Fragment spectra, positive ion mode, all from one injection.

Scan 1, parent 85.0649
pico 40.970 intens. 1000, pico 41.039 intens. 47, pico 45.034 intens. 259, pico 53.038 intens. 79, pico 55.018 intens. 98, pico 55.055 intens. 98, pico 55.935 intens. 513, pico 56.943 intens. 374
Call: Low-mass fragments fit 55.055 C4H7+, 55.018 C3H3O+, 53.038 C4H5+, 45.034 C2H5O+. Formula: undetermined. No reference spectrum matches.

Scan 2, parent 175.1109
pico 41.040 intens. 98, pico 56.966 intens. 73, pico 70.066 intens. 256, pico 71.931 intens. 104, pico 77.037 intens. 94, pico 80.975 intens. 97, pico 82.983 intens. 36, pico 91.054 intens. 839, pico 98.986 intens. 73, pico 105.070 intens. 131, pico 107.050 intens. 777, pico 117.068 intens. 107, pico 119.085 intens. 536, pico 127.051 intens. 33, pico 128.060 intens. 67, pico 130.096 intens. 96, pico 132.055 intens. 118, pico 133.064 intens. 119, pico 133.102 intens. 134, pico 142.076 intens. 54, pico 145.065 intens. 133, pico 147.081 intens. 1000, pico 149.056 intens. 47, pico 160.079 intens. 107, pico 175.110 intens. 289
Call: Losses from the precursor: C3H6 to 133.064. Low-mass fragments fit 132.055 C7H6N3+, 119.085 C9H11+, 105.070 C8H9+, 91.054 C7H7+. Possible markers: 91.054 (benzyl or tropylium). Formula: undetermined. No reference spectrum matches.

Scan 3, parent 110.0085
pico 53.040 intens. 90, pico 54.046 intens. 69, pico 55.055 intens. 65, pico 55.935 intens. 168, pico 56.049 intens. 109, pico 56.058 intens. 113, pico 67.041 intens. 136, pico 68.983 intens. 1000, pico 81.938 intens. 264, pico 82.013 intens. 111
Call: Likely inorganic or metal-containing ion.

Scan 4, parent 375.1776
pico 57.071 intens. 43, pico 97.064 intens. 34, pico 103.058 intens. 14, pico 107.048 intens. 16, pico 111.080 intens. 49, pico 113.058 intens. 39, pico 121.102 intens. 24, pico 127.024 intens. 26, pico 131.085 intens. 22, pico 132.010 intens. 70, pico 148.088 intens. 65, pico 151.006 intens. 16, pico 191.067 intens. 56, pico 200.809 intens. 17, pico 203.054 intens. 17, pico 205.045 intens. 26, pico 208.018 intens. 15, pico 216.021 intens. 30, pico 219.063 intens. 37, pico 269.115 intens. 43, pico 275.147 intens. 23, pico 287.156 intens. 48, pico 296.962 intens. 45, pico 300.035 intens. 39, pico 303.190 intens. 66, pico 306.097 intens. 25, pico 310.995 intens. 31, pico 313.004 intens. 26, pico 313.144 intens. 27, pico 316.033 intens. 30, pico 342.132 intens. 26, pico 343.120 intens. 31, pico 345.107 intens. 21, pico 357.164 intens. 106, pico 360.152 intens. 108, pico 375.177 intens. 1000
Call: Best ion formula, uncertain: C19H28NaO6+.

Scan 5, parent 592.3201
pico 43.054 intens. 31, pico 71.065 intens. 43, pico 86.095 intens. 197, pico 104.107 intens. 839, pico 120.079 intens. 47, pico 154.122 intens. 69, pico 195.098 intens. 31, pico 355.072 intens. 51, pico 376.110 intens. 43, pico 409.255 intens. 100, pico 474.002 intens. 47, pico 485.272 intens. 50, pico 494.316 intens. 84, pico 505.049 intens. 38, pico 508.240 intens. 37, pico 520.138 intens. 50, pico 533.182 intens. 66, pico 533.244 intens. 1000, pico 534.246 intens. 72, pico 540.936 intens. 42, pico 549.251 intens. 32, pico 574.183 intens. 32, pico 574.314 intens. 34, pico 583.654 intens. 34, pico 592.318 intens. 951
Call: Low-mass fragments fit 154.122 C9H16NO+, 104.107 C5H14NO+. Possible markers: 104.107 (choline). Formula: undetermined. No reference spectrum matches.

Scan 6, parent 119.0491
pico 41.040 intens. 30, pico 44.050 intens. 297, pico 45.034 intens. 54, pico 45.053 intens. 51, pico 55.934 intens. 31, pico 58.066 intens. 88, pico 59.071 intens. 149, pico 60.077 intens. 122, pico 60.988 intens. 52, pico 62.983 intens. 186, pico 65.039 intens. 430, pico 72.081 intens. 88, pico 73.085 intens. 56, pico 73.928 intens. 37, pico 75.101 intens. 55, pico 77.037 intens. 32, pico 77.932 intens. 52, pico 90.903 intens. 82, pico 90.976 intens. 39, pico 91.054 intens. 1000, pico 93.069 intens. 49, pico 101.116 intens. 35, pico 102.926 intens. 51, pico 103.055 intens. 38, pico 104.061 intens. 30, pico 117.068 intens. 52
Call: Composition C8H7O+; not identified further.
Ranked candidates for C8H8O2 [M+H-H2O]+: Phenylacetic acid, O=C(O)Cc1ccccc1, p=0.30; something else, p=0.70
Assigned peaks: m/z 65.039 C5H5+ (loss of C3H2O); m/z 91.054 C7H7+ (loss of CO)

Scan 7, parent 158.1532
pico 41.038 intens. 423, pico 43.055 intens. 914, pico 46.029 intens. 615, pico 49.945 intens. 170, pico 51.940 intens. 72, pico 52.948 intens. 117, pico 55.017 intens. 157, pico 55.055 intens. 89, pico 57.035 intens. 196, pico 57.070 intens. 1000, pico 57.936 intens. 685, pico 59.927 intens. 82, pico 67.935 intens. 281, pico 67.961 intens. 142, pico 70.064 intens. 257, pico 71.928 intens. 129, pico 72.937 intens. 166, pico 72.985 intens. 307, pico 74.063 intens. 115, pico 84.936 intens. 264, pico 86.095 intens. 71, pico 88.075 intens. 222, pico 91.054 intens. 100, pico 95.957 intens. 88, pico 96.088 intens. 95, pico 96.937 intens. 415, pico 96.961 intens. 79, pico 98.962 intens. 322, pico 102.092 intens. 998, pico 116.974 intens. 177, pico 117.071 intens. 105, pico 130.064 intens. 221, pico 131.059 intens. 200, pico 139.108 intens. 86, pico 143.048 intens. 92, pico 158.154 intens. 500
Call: Composition C9H20NO+; not identified further. This scan alone may not settle the call.

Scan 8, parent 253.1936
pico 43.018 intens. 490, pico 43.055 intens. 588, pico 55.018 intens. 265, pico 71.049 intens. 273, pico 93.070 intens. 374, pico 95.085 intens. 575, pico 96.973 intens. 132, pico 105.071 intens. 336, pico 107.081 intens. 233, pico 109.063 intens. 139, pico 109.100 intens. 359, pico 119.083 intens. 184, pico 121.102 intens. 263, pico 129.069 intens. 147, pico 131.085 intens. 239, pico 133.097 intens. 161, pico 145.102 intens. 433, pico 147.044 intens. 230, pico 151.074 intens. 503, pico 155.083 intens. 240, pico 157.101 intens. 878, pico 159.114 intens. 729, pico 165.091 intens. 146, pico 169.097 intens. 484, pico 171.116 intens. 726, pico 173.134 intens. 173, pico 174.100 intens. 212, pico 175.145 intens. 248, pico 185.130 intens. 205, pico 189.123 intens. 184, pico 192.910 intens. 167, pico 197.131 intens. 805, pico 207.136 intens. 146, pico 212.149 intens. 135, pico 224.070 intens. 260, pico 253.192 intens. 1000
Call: Losses from the precursor: C4H8 to 197.131. Low-mass fragments fit 171.116 C13H15+, 157.101 C12H13+, 145.102 C11H13+, 131.085 C10H11+, 129.069 C10H9+, 121.102 C9H13+, 107.081 C3H11N2O2+, 95.085 C7H11+, 93.070 C7H9+, 43.018 C2H3O+. Formula: undetermined. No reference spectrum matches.

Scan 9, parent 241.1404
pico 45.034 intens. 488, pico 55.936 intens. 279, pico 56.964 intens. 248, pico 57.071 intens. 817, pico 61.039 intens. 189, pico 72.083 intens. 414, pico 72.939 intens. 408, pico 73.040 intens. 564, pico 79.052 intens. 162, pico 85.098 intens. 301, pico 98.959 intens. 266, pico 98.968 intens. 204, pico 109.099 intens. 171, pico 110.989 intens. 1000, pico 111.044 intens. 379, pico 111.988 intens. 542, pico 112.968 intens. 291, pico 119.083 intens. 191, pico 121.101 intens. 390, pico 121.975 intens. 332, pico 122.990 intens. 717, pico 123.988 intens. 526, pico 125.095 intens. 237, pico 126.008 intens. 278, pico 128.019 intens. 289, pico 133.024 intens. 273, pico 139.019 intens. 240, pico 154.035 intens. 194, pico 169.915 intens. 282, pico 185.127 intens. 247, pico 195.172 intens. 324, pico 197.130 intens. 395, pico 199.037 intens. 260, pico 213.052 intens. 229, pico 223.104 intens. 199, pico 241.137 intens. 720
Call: Losses from the precursor: C5H8O4 to 109.099. Formula: undetermined. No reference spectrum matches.

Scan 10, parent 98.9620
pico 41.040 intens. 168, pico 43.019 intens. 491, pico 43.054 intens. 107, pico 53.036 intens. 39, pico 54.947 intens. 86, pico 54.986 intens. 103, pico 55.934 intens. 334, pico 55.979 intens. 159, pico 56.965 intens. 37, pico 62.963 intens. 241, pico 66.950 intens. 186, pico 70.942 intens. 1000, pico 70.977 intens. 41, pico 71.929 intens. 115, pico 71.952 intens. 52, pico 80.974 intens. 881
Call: Likely inorganic or metal-containing ion.

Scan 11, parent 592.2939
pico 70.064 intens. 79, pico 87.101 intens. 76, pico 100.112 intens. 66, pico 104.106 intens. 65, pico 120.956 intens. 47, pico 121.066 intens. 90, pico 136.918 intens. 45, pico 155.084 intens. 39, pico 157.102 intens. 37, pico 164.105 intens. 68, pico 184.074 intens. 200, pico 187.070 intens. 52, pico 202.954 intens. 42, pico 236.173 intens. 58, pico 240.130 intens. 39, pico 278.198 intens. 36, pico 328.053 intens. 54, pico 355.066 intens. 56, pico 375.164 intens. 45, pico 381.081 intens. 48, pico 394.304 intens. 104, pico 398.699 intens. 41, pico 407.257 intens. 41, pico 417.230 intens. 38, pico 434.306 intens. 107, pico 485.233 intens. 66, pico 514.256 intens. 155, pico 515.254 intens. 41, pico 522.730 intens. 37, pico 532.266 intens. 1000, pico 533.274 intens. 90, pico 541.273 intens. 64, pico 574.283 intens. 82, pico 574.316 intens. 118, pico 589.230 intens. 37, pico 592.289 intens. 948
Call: Low-mass fragments fit 104.106 C5H14NO+, 100.112 C6H14N+, 70.064 C4H8N+. Formula: undetermined. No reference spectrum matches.

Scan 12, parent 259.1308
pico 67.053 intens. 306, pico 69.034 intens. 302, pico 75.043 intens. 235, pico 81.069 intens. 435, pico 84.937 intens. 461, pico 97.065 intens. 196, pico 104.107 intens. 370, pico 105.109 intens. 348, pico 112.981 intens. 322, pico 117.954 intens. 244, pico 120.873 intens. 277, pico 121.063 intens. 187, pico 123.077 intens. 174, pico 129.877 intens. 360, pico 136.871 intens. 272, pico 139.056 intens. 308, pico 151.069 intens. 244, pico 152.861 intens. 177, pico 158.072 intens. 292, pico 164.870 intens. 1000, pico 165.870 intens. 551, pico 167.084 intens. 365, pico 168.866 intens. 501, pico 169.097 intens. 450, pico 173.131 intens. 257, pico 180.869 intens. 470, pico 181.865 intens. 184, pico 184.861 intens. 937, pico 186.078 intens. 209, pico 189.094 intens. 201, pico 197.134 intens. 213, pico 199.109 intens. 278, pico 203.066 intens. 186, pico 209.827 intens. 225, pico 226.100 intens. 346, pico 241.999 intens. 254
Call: Losses from the precursor: C2H4O2 to 199.109, C3H2O3 to 173.131. Low-mass fragments fit 104.107 C5H14NO+, 97.065 C6H9O+, 75.043 C3H7O2+, 69.034 C4H5O+. Possible markers: 104.107 (choline). Formula: undetermined. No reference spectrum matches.

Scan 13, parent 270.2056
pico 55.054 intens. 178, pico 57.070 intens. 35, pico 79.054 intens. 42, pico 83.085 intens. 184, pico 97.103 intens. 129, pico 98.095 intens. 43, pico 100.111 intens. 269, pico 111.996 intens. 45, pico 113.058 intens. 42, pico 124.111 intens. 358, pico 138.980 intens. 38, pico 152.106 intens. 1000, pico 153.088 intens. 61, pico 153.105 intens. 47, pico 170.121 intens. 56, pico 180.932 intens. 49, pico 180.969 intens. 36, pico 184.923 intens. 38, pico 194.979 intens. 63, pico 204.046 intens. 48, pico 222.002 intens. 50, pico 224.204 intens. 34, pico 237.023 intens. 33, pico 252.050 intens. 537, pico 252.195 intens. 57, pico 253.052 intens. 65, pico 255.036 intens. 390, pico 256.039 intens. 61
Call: Low-mass fragments fit 100.111 C6H14N+, 83.085 C6H11+, 55.054 C4H7+. Formula: undetermined. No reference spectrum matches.

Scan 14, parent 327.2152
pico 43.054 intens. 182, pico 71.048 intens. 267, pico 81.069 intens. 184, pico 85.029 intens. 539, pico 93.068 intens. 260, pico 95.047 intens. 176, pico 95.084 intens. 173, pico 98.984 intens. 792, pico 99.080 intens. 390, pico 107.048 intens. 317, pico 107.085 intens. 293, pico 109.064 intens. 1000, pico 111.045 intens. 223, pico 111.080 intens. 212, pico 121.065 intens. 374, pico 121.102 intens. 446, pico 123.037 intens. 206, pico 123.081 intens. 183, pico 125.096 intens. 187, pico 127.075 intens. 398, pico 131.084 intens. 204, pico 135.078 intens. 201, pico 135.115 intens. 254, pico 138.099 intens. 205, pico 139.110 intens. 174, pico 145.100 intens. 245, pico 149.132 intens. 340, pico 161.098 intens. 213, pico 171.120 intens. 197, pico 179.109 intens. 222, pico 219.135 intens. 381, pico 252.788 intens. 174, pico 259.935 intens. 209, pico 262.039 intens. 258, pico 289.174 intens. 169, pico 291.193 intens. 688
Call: Losses from the precursor: 2 H2O to 291.193. Low-mass fragments fit 149.132 C11H17+, 145.100 C11H13+, 127.075 C7H11O2+, 125.096 C8H13O+, 121.065 C8H9O+, 111.080 C7H11O+, 109.064 C7H9O+, 99.080 C6H11O+, 85.029 C4H5O2+, 43.054 C3H7+. Formula: undetermined. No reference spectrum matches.

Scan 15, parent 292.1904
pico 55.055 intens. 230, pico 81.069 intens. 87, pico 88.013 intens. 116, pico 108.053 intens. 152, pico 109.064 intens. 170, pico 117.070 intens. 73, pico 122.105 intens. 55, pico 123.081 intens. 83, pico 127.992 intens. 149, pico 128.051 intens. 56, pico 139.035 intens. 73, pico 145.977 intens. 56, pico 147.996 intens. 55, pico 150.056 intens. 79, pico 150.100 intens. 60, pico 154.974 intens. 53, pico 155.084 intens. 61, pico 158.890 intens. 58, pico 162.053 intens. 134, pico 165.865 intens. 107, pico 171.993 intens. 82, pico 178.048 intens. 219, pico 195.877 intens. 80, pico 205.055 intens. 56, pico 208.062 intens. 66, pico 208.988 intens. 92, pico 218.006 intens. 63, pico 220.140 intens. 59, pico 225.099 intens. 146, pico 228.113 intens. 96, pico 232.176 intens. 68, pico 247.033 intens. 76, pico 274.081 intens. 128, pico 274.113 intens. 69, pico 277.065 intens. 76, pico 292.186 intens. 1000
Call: Low-mass fragments fit 117.070 C9H9+, 109.064 C7H9O+, 81.069 C6H9+, 55.055 C4H7+. Formula: undetermined. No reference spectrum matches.

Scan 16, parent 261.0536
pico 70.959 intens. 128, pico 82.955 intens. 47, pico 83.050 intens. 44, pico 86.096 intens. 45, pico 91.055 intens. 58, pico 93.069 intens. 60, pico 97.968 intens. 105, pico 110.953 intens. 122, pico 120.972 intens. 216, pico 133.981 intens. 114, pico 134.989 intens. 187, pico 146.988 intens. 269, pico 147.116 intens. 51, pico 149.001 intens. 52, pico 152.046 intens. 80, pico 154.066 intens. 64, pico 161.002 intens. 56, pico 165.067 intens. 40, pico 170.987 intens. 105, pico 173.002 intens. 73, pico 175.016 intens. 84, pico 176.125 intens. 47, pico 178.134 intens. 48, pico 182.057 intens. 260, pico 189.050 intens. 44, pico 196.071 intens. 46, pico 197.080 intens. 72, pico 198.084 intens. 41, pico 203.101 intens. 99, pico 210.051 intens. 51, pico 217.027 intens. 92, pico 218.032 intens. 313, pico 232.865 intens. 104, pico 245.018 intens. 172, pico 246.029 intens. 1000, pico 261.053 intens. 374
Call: Best ion formula, uncertain: C12H10ClN4O+.

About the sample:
Source: Homo sapiens
Mass spectrometer: 6545 Q-TOF LC/MS
Study: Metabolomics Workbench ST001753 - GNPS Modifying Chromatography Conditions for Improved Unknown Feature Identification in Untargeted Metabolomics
Keywords: GNPS
Repository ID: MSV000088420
